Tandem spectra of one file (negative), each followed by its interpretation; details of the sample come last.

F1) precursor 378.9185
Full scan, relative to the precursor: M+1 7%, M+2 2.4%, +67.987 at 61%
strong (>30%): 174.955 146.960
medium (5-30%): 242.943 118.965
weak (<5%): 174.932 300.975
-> Likely inorganic or metal-containing ion. RT 8.0 min. Energy setting: 40.

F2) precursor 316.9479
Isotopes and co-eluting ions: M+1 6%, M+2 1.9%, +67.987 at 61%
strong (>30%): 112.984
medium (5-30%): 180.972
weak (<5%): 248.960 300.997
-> Reads as salt cluster ion (C5HO6F6Na2-). RT 8.0 min. Energy setting: 40.

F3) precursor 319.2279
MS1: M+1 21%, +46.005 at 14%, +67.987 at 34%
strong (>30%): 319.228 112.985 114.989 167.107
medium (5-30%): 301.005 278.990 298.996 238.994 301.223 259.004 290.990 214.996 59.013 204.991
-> Ion C20H31O3-, likely [M-H]- of C20H32O3; structure open. RT 8.0 min. Energy setting: 40.

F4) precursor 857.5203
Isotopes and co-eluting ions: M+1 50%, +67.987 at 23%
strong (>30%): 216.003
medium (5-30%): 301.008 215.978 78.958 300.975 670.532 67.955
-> Probably PI 36:4, C45H79O13P, as [M-H]-. This scan alone may not settle the call. RT 8.0 min. Energy setting: 40.
Peak assignments: m/z 78.958 O3P-

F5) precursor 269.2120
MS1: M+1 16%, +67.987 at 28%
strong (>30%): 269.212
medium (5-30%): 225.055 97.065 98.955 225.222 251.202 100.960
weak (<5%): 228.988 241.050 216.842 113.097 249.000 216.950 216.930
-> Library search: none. Formula: undetermined. RT 8.0 min. Energy setting: 40.

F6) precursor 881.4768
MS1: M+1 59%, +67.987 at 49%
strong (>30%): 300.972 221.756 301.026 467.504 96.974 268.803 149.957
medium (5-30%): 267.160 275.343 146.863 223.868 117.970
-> Tentative composition C44H73F3O12P-. Another ion of the same compound would help confirm this. Some main peaks are unassigned, so the spectrum may be mixed. RT 8.0 min. Energy setting: 40.

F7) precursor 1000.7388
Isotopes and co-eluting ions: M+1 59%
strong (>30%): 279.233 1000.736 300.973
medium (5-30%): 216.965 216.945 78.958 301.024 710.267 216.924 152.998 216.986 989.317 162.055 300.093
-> Tentative composition C59H103NO9P-. RT 8.0 min. Energy setting: 40.

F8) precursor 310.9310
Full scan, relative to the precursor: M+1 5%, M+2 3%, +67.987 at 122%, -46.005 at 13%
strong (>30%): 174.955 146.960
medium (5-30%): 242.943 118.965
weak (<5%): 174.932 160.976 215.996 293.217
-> Likely inorganic or metal-containing ion. RT 8.0 min. Energy setting: 40.

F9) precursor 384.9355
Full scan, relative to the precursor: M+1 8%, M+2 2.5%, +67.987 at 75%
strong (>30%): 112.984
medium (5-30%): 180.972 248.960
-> Reads as salt cluster ion (C6O6F9Na2-). RT 8.0 min. Energy setting: 40.

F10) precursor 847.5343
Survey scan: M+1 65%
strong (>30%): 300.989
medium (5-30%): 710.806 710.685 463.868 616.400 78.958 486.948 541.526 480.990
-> Tentative composition C44H80O13P-. This scan alone may not settle the call. RT 8.0 min. Energy setting: 40.
Peak assignments: m/z 78.958 O3P-

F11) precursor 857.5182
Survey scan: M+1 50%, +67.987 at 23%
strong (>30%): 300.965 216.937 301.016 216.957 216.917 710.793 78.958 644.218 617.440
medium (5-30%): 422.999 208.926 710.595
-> Tentative composition C45H78O13P-. Some main peaks are unassigned, so the spectrum may be mixed. RT 8.0 min. Energy setting: 40.

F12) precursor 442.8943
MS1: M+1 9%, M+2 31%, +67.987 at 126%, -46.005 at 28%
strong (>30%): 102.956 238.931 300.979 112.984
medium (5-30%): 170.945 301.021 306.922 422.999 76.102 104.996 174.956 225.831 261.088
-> Likely inorganic or metal-containing ion. RT 8.0 min. Energy setting: 40.

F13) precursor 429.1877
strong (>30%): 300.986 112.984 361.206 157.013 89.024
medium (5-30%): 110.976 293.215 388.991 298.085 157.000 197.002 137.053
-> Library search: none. Formula: undetermined. The spectrum may be mixed. RT 8.0 min. Energy setting: 40.

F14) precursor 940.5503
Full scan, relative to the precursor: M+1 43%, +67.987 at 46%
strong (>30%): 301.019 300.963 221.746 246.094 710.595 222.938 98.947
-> Tentative composition C47H82F3NO12P-. Another ion of the same compound would help confirm this. RT 8.0 min. Energy setting: 40.

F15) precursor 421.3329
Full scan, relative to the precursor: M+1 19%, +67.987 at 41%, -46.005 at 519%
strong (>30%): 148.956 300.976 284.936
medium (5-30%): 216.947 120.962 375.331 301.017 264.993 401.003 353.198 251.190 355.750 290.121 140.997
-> The ion is C26H45O4-. Another ion of the same compound would help confirm this. Some main peaks are unassigned, so the spectrum may be mixed. RT 8.0 min. Energy setting: 40.

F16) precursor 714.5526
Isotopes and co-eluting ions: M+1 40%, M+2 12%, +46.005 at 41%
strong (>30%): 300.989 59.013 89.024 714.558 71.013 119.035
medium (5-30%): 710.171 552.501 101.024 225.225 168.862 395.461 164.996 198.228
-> Tentative composition C40H76NO9-. This scan alone may not settle the call. RT 8.0 min. Energy setting: 40.
Peak assignments: m/z 395.461 C28H59-; m/z 119.035 C4H7O4-; m/z 101.024 C4H5O3-; m/z 89.024 C3H5O3-; m/z 71.013 C3H3O2-; m/z 59.013 C2H3O2-

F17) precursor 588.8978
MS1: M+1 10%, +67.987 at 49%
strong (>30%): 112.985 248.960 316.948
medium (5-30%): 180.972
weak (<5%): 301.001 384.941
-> Likely inorganic or metal-containing ion. RT 8.0 min. Energy setting: 40.

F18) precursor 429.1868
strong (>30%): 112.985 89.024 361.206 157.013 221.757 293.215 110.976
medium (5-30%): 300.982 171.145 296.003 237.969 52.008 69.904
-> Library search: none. Formula: undetermined. The spectrum may be mixed. RT 8.0 min. Energy setting: 40.

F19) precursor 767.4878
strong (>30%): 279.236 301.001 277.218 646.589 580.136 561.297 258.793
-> Tentative composition C42H72O10P-. Some main peaks are unassigned, so the spectrum may be mixed. The spectrum may be mixed. RT 8.0 min. Energy setting: 40.

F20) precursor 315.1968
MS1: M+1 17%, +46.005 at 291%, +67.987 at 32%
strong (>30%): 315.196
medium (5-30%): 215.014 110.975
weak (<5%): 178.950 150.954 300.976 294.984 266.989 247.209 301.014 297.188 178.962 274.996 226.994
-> Tentative composition C20H27O3-. RT 8.0 min. Energy setting: 40.

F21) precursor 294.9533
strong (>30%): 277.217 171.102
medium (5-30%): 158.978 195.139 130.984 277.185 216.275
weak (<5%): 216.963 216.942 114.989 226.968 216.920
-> Likely inorganic or metal-containing ion. This scan alone may not settle the call. The spectrum may be mixed. RT 8.0 min. Energy setting: 40.

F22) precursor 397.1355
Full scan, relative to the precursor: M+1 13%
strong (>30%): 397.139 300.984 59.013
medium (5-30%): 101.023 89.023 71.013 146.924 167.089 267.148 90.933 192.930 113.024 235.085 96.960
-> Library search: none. Formula: undetermined. RT 8.0 min. Energy setting: 40.

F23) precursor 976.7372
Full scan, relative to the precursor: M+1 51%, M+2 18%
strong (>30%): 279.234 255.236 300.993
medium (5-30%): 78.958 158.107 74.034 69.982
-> Tentative composition C57H103NO9P-. This scan alone may not settle the call. RT 8.0 min. Energy setting: 40.

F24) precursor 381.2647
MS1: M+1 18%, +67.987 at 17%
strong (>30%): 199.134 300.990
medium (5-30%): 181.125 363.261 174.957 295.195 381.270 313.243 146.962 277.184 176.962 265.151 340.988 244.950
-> The ion is C22H37O5-. Some main peaks are unassigned, so the spectrum may be mixed. RT 8.0 min. Energy setting: 40.

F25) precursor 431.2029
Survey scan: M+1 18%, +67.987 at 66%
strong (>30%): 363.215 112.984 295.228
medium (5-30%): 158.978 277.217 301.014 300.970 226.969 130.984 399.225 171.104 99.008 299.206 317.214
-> Reads as magnesium adduct ion (MgC15H36N2O8Cl-). RT 8.0 min. Energy setting: 40.

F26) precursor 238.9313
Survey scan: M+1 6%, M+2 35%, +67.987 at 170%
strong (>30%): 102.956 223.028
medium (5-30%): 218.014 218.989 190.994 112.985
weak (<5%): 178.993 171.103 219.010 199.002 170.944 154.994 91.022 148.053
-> Reads as salt cluster ion (C3H3O6ClNa3-). RT 8.0 min. Energy setting: 40.

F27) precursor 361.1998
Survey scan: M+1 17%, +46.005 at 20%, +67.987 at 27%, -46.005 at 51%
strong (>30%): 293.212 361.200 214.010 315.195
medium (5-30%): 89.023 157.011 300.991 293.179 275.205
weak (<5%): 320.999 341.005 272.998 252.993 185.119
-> The ion is C19H30NaO5-. Another ion of the same compound would help confirm this. RT 8.0 min. Energy setting: 40.

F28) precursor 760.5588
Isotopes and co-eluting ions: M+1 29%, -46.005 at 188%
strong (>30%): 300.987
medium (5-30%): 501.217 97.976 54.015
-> Tentative composition C41H78NO11-. Another ion of the same compound would help confirm this. RT 8.0 min. Energy setting: 40.

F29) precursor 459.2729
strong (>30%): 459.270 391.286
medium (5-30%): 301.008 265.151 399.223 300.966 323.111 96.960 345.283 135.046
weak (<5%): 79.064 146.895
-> Tentative composition C25H40NaO6-. Another ion of the same compound would help confirm this. The spectrum may be mixed. RT 8.0 min. Energy setting: 40.

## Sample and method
Organism or sample type: Triticum aestivum
Acquired on: Thermo Q Exactive HF-X Orbitrap
Preparation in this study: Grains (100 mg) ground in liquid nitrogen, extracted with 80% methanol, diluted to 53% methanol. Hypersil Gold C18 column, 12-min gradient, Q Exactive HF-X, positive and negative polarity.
Run details: material: grain; strain: Zhoumai 22; extract: 80% methanol; method: negative polarity, C18; chromatography: Reversed phase; Thermo Hypersil GOLD C18 (100 x 2.1mm, 1.9um)
Project: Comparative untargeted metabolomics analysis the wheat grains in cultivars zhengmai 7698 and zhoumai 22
